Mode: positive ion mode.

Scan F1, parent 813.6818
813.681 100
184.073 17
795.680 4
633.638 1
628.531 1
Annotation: Tentatively the lipid SM 42:2;O2 (C47H93N2O6P, [M+H]+). Confidence 0.59. Eluted at 11.6 min.
Annotated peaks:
  813.681: C47H94N2O6P+ (precursor)
  184.073: C5H15NO4P+

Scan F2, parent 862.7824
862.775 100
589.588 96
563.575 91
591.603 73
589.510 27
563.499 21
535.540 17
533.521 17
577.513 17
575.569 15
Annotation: Best ion formula, uncertain: C54H104NO6+. Class: Glycerolipids. Confidence 0.87. Eluted at 11.6 min.
Annotated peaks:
  862.775: C54H104NO6+ (precursor)
  591.603: C40H79O2+
  589.588: C40H77O2+
  589.510: C37H67NO4+•
  563.575: C38H75O2+
  563.499: C36H67O4+
  535.540: C36H71O2+

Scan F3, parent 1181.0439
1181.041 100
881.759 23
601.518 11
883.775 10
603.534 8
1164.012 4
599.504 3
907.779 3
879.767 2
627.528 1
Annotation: Best ion formula, uncertain: C75H138NO8+. Class: Glycerolipids. Confidence 0.65. Eluted at 11.2 min.
Annotated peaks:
  1181.041: C75H138NO8+ (precursor)
  1164.012: C75H135O8+
  907.779: C59H103O6+
  883.775: C57H103O6+
  881.759: C57H101O6+
  879.767: C54H103O8+

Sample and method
Organism or sample type: Mus musculus
Sample metadata: material: sciatic nerve; treatment: high-fat diet; strain: C57BL/6; time: 16 weeks of age
Dataset: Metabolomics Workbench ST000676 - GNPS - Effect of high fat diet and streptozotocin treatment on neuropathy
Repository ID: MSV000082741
